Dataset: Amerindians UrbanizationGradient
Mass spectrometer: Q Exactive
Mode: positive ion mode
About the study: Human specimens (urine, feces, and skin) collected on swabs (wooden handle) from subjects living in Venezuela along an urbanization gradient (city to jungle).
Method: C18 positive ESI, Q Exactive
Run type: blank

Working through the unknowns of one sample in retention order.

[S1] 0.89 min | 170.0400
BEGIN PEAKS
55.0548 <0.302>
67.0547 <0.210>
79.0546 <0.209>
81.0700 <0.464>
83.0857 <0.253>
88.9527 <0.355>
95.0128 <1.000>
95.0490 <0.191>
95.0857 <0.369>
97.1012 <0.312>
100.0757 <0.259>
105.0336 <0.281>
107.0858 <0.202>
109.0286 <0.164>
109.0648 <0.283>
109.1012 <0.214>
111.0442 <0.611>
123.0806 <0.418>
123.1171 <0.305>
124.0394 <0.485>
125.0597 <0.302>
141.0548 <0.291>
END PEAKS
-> By mass alone: 125.0597 C7H9O2+, 111.0442 C6H7O2+, 109.0648 C7H9O+, 109.0286 C6H5O2+, 95.0490 C6H7O+, 95.0128 C5H3O2+, 79.0546 C6H7+, 67.0547 C5H7+, 55.0548 C4H7+.

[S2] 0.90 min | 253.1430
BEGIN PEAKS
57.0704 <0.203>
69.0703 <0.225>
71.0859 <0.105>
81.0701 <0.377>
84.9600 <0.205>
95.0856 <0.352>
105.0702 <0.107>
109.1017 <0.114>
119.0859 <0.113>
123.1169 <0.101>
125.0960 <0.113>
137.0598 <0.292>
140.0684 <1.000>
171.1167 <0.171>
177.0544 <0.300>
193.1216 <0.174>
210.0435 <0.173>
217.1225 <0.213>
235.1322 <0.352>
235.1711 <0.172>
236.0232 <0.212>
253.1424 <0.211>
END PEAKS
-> The ion is C14H21O4+. Estimated probability 0.99.
Peak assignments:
- 57.0704 C4H9+
- 69.0703 C5H9+
- 71.0859 C5H11+
- 81.0701 C6H9+
- 95.0856 C7H11+
- 105.0702 C8H9+
- 109.1017 C8H13+
- 119.0859 C9H11+
- 123.1169 C9H15+
- 125.0960 C8H13O+
- 137.0598 C8H9O2+
- 171.1167 C13H15+ loss of CH6O4
- 193.1216 C12H17O2+ loss of C2H4O2
- 217.1225 C14H17O2+ loss of 2 H2O
- 235.1322 C14H19O3+ loss of H2O
- 253.1424 precursor

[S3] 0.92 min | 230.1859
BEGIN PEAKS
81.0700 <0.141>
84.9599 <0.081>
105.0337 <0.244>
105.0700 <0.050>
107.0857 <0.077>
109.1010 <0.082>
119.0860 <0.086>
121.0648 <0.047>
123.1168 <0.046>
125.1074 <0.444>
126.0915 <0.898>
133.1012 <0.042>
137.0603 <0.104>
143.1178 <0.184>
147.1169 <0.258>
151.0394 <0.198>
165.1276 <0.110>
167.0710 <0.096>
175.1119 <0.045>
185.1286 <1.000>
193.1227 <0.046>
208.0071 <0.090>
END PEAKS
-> The ion is C11H24N3O2+. Class: Carboxylic acids and derivatives. A better scan would help confirm this. Estimated probability 0.95.
Peak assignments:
- 81.0700 C6H9+
- 105.0337 C7H5O+
- 105.0700 C8H9+
- 107.0857 C8H11+
- 109.1010 C8H13+
- 119.0860 C9H11+
- 121.0648 C8H9O+
- 123.1168 C9H15+
- 125.1074 C7H13N2+
- 126.0915 C7H12NO+
- 133.1012 C10H13+ loss of CH11N3O2
- 143.1178 C7H15N2O+ loss of C4H9NO
- 185.1286 C9H17N2O2+ loss of C2H7N

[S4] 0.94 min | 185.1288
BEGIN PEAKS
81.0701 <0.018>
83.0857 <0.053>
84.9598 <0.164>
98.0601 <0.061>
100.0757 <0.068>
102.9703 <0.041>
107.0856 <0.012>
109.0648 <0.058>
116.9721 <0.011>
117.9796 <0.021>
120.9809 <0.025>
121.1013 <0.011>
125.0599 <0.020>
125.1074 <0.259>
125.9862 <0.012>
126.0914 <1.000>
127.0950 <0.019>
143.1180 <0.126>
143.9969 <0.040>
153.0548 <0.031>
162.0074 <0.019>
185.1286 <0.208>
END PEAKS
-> Ion C9H17N2O2+, likely [M+H]+ of C9H16N2O2; structure open. Estimated probability 0.87.
Peak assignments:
- 83.0857 C6H11+
- 98.0601 C5H8NO+ loss of C4H9NO
- 100.0757 C5H10NO+ loss of C4H7NO
- 109.0648 C7H9O+ loss of C2H8N2O
- 125.1074 C7H13N2+ loss of C2H4O2
- 126.0914 C7H12NO+ loss of C2H5NO
- 143.1180 C7H15N2O+ loss of C2H2O
- 185.1286 precursor
Candidates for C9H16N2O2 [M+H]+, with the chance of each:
- N-[3-(2-oxopyrrolidin-1-yl)propyl]acetamide, CC(=O)NCCCN1CCCC1=O 51%
- other 49%

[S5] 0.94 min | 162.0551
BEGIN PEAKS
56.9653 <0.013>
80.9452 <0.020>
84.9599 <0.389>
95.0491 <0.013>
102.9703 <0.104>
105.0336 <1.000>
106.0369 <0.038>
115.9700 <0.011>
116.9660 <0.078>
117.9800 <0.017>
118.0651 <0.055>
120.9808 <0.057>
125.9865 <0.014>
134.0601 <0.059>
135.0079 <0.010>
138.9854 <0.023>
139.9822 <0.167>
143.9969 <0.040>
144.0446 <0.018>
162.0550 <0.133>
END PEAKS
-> Ion formula probably C9H8NO2+. Estimated probability 0.90.
Peak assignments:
- 105.0336 C7H5O+ loss of C2H3NO
- 118.0651 C8H8N+ loss of CO2
- 134.0601 C8H8NO+ loss of CO
- 162.0550 precursor
Candidates, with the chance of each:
- Hippuric acid, O=C(O)CNC(=O)c1ccccc1 as [M+H-H2O]+ 30%
- 2-phenyloxazol-5(4H)-one, O=C1CN=C(c2ccccc2)O1 as [M+H]+ 3%
- other 67%

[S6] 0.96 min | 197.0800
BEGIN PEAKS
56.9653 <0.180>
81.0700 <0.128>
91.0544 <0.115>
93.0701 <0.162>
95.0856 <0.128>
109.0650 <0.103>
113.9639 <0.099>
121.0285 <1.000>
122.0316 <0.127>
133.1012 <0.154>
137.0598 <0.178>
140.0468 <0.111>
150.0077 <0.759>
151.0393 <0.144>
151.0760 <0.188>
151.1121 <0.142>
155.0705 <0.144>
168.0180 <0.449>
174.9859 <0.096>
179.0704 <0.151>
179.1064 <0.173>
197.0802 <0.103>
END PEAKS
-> Ion C10H13O4+, likely [M+H]+ of C10H12O4; structure open. Estimated probability 0.82.
Peak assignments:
- 81.0700 C6H9+
- 91.0544 C7H7+
- 93.0701 C7H9+
- 95.0856 C7H11+
- 109.0650 C7H9O+ loss of C3H4O3
- 121.0285 C7H5O2+ loss of C3H8O2
- 137.0598 C8H9O2+ loss of C2H4O2
- 140.0468 C7H8O3+•
- 151.0393 C8H7O3+ loss of C2H6O
- 151.0760 C9H11O2+ loss of CH2O2
- 155.0705 C8H11O3+ loss of C2H2O
- 179.0704 C10H11O3+ loss of H2O
- 197.0802 precursor

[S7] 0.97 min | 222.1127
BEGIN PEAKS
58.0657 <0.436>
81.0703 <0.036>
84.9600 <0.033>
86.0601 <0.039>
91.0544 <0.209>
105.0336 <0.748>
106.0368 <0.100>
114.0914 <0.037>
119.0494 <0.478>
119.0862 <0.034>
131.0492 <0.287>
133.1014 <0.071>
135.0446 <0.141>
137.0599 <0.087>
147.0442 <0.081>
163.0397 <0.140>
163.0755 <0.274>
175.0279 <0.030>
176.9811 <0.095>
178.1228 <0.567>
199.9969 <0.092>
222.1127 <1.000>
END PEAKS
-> Ion C12H16NO3+, likely [M]+ of C12H16NO3; structure open. Estimated probability 0.75.
Peak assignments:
- 58.0657 C3H8N+
- 81.0703 C6H9+
- 86.0601 C4H8NO+
- 91.0544 C7H7+
- 105.0336 C7H5O+
- 114.0914 C6H12NO+
- 119.0494 C8H7O+
- 119.0862 C9H11+
- 131.0492 C9H7O+ loss of C3H9NO2
- 133.1014 C10H13+ loss of C2H3NO3
- 135.0446 C8H7O2+ loss of C4H9NO
- 137.0599 C8H9O2+ loss of C4H7NO
- 147.0442 C9H7O2+ loss of C3H9NO
- 163.0397 C9H7O3+ loss of C3H9N
- 163.0755 C10H11O2+ loss of C2H5NO
- 178.1228 C11H16NO+ loss of CO2
- 222.1127 precursor
Candidates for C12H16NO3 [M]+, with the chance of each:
- C[N+](C)(C)C(C(=O)O)C(=O)c1ccccc1 (in silico) 17%
- other 83%

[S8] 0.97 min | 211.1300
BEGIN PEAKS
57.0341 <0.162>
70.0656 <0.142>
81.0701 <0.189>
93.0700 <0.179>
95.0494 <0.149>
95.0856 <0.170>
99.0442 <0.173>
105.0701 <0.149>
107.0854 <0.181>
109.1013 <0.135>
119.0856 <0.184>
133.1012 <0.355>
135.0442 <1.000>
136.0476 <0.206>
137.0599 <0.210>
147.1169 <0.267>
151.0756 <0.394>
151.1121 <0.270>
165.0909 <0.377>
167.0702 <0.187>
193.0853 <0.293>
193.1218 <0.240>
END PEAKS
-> By mass alone: 57.0341 C3H5O+.
